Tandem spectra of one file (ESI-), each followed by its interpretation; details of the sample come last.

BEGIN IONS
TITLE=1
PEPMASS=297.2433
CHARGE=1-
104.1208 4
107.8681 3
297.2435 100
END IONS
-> Ion formula probably C18H33O3-. A better scan would help confirm this. tR 12.6 min. CE 30.

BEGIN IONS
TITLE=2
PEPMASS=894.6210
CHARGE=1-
128.0711 11 C6H10NO2-
149.9915 13
293.0905 10 C14H15NO6-•
305.2481 100 C20H33O2-
307.2648 39 C20H35O2-
368.9821 10
END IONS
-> A weak lead: PS 44:4, C50H90NO10P, [M-H]-. tR 12.6 min. CE 30.

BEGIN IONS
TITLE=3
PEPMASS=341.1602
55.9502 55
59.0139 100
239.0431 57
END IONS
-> Ion formula probably C17H25O7-. The spectrum may be mixed. tR 12.6 min. CE 30.

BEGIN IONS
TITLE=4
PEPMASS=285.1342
59.0139 100 C2H3O2-
87.0091 36 C3H3O3- (C11H18O3 lost)
110.0151 36
126.8525 39
179.1931 39
181.1224 37 C11H17O2- (C3H4O4 lost)
285.1358 77 C14H21O6- (precursor)
END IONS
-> Ion formula probably C14H21O6-. The spectrum may be mixed. tR 12.6 min. CE 30.

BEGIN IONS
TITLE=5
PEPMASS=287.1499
59.0138 100 C2H3O2-
68.0231 4
71.0525 4
87.0088 6 C3H3O3-
170.0609 5
185.9623 5
203.9736 8
227.9739 16
END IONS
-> Ion formula probably C14H23O6-. The spectrum may be mixed. tR 12.6 min. CE 30.

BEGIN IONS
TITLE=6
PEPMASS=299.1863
59.0138 48 C2H3O2-
87.0089 60 C3H3O3-
102.1343 27
121.1102 24
178.0385 27
217.0022 26
299.1876 100 C16H27O5- (precursor)
END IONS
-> Ion formula probably C16H27O5-. A better scan would help confirm this. The spectrum may be mixed. tR 12.6 min. CE 30.

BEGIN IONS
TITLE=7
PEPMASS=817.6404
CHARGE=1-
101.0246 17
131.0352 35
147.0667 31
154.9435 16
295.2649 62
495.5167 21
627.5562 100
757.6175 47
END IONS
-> Unassigned. tR 12.6 min. CE 30.

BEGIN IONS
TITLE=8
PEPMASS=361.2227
51.9621 16
57.0346 27 C3H5O-
59.0137 100 C2H3O2-
155.0433 14
245.8431 18
352.2576 16
END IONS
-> Ion formula probably C18H33O7-. The spectrum may be mixed. tR 12.6 min. CE 30.

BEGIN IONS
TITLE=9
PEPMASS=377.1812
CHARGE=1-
59.0137 100 C2H3O2-
62.9242 69
130.0784 62 C10H10-•
185.8152 69
END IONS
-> Ion formula C17H29O9-; adduct and structure open. A better scan would help confirm this. tR 12.6 min. CE 30.

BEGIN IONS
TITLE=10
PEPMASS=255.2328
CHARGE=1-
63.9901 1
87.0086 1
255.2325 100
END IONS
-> Ion formula C16H31O2-; adduct and structure open. Possibly formed in the source. tR 12.6 min. CE 30.

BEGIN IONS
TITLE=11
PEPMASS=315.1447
55.8934 13
59.0139 100 C2H3O2-
87.0088 42 C3H3O3-
91.0221 15
143.0708 15 C7H11O3- (C8H12O4 lost)
315.1456 32 C15H23O7- (precursor)
END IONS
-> Ion formula C15H23O7-; adduct and structure open. A better scan would help confirm this. tR 12.6 min. CE 30.

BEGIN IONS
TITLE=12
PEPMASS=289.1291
59.0139 100 C2H3O2-
60.0172 11
87.0090 9 C3H3O3-
88.0448 7
99.0447 11 C5H7O2- (C8H14O5 lost)
113.0613 9 C6H9O2- (C7H12O5 lost)
204.9722 9
228.9750 13
289.1296 14 C13H21O7- (precursor)
END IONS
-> Ion formula probably C13H21O7-. The spectrum may be mixed. tR 12.6 min. CE 30.

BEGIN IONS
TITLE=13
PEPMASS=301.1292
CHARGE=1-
59.0139 100 C2H3O2-
66.0008 24
87.0090 33 C3H3O3-
112.8963 22
301.1288 51 C14H21O7- (precursor)
END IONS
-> Ion formula probably C14H21O7-. The spectrum may be mixed. tR 12.6 min. CE 30.

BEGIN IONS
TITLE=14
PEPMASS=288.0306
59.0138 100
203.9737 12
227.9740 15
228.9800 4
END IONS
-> Ranked ion formulas (unconfirmed): C11H12Cl2N3O2- 0.17. The spectrum may be mixed. tR 12.6 min. CE 30.

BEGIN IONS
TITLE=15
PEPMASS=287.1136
59.0138 100 C2H3O2-
85.8867 7
87.0089 7 C3H3O3-
185.9625 7
203.9739 8
227.9731 14
287.1138 14 C13H19O7- (precursor)
END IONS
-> Ion formula probably C13H19O7-. The spectrum may be mixed. tR 12.6 min. CE 30.

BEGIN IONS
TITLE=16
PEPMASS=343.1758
59.0139 100 C2H3O2-
67.9686 29
135.0709 28
END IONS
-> Ion formula probably C17H27O7-. The spectrum may be mixed. tR 12.6 min. CE 30.

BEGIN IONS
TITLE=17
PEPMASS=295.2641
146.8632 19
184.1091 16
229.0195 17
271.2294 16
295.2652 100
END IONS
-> Ion formula probably C19H35O2-. Possibly formed in the source. The spectrum may be mixed. tR 12.6 min. CE 30.

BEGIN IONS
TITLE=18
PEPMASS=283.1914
57.0345 50 C3H5O-
99.0452 31 C5H7O2- (C11H20O2 lost)
113.0602 34 C6H9O2- (C10H18O2 lost)
239.2033 37
283.1934 100 C16H27O4- (precursor)
END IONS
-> Ion formula probably C16H27O4-. The spectrum may be mixed. tR 12.6 min. CE 30.

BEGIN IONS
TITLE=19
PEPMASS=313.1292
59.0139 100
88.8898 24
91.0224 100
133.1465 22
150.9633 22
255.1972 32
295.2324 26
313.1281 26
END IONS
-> Ion formula C15H21O7-; adduct and structure open. Another ion of the same compound would help confirm this. The spectrum may be mixed. tR 12.6 min. CE 30.

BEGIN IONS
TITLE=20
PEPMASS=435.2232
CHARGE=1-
59.0140 100 C2H3O2-
97.0653 35 C6H9O-
99.0451 40 C5H7O2-
126.8762 32
349.2457 34
END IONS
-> Ion formula probably C20H35O10-. A better scan would help confirm this. tR 12.6 min. CE 30.

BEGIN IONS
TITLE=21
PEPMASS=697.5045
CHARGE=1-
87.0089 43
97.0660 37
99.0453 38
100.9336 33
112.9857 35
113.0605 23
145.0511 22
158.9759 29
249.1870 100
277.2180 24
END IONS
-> Unknown. tR 12.6 min. CE 30.

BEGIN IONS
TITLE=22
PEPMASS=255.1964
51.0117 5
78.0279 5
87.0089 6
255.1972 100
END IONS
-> Ion formula probably C15H27O3-. The spectrum may be mixed. tR 12.6 min. CE 30.

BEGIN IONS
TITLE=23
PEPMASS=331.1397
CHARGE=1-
59.0137 100 C2H3O2-
87.0087 9 C3H3O3-
113.9858 8
242.7523 10
271.1192 23 C13H19O6- (C2H4O2 lost)
284.7426 10
END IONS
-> Ion formula probably C15H23O8-. tR 12.6 min. CE 30.

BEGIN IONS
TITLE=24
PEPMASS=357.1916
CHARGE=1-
59.0139 100 C2H3O2-
87.0088 46 C3H3O3-
143.0727 32
201.9090 27
212.9841 28
222.0093 30
357.1909 47 C18H29O7- (precursor)
END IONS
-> Ion formula C18H29O7-; adduct and structure open. A better scan would help confirm this. The spectrum may be mixed. tR 12.6 min. CE 30.

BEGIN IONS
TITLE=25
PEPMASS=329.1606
59.0138 100 C2H3O2-
87.0089 20 C3H3O3-
106.1247 19
119.8905 19
124.0753 17
143.0713 28 C7H11O3- (C9H14O4 lost)
265.1913 16
282.7247 17
329.1622 61 C16H25O7- (precursor)
END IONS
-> Ion formula C16H25O7-; adduct and structure open. A better scan would help confirm this. The spectrum may be mixed. tR 12.6 min. CE 30.

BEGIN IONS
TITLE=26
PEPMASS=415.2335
59.0138 100 C2H3O2-
81.9172 16
87.0088 31 C3H3O3-
157.1144 15
237.9877 16
415.2360 19 C21H35O8- (precursor)
END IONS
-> Ion formula probably C21H35O8-. The spectrum may be mixed. tR 12.6 min. CE 30.

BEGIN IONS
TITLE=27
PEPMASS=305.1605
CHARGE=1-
57.0345 28 C3H5O-
59.0138 100 C2H3O2-
85.0661 21 C5H9O-
97.0660 29 C6H9O-
99.9521 20
141.0168 30
254.9019 21
299.1131 22
END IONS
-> Ion formula C14H25O7-; adduct and structure open. A better scan would help confirm this. The spectrum may be mixed. tR 12.6 min. CE 30.

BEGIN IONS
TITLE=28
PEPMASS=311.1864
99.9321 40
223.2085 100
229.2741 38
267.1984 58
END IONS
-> Ion formula probably C17H27O5-. The spectrum may be mixed. tR 12.6 min. CE 30.

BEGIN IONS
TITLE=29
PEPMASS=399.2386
59.0139 100 C2H3O2-
87.0091 29 C3H3O3-
92.1248 21
179.9931 28
END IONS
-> Ion formula probably C21H35O7-. The spectrum may be mixed. tR 12.6 min. CE 30.

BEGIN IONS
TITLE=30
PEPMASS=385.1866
59.0137 100 C2H3O2-
73.0290 57 C3H5O2-
87.0090 57 C3H3O3-
90.0258 49
385.1862 55 C19H29O8- (precursor)
END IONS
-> Ion formula probably C19H29O8-. A better scan would help confirm this. The spectrum may be mixed. tR 12.6 min. CE 30.

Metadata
Species: Caenorhabditis elegans
Acquired on: Thermo Orbitrap ID-X Tribrid
Study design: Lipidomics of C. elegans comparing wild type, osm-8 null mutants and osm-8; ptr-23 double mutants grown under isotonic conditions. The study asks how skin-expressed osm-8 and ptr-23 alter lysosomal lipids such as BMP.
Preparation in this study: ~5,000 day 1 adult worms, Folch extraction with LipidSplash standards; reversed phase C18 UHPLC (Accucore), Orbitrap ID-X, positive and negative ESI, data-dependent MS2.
Run details: time: day 1 adult; method: negative mode lipidomics, C18; medium: NGM plates with OP50, 51 mM NaCl; material: whole worms (day 1 adults); genotype: osm-8(dr170) ptr-23(dr180) double mutant
Study: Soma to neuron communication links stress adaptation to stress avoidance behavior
